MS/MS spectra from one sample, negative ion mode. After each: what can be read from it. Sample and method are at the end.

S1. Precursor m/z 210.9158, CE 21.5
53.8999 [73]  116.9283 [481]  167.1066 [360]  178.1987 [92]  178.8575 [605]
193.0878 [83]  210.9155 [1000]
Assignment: Likely inorganic or metal-containing ion. (p = 0.80). Retention 7.5 min.

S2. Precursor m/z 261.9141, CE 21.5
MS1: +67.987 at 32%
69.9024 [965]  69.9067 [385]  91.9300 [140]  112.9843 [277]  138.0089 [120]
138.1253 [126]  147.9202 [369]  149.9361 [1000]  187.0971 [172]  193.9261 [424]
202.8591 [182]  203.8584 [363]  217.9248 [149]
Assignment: Likely inorganic or metal-containing ion. (p = 0.80). Retention 7.5 min.

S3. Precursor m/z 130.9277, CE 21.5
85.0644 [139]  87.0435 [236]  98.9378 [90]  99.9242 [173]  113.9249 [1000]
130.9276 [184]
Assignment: Likely inorganic or metal-containing ion. (p = 0.80). Retention 7.5 min.

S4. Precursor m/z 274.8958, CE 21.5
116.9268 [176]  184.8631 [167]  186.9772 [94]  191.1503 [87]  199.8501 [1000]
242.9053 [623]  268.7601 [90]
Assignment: Likely inorganic or metal-containing ion. (p = 0.80). Retention 7.5 min.

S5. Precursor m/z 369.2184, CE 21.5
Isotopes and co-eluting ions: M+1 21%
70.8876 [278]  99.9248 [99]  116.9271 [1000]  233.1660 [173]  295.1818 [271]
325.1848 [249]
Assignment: Best ion formula, uncertain: C22H29N2O3-. A better scan would help confirm this. Retention 7.5 min.

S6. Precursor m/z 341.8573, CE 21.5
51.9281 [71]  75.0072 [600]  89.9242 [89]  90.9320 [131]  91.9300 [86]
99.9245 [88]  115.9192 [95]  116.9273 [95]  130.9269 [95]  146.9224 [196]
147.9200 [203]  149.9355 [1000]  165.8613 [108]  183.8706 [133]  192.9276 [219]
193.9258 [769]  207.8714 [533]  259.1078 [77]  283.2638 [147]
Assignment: Likely inorganic or metal-containing ion. (p = 0.80). Retention 7.5 min.

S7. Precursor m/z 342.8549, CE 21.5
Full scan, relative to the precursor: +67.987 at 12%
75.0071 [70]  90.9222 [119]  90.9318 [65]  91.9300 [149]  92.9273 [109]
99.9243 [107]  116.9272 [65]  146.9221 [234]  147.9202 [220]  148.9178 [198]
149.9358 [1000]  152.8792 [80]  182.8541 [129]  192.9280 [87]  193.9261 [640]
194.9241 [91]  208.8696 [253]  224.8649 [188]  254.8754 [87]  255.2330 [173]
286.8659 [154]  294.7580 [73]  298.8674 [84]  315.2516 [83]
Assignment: Likely inorganic or metal-containing ion. (p = 0.80). Retention 7.5 min.

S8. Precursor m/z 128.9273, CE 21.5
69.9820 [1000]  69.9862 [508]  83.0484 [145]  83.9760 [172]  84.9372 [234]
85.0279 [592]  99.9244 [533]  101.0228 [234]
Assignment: Likely inorganic or metal-containing ion. (p = 0.80) The spectrum may be mixed. Retention 7.5 min.

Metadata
Organism or sample type: Solanum lycopersicum
Instrument: Thermo Q Exactive Plus Orbitrap
Run details: strain: Moneymaker; method: C30 reversed phase, negative mode; extract: isopropanol/chloroform/methanol lipid extraction; treatment: hypoxia (48 h waterlogging); material: roots; chromatography: Reversed phase; Thermo Accucore C30 (150 x 2.1mm,2.6um)
Project: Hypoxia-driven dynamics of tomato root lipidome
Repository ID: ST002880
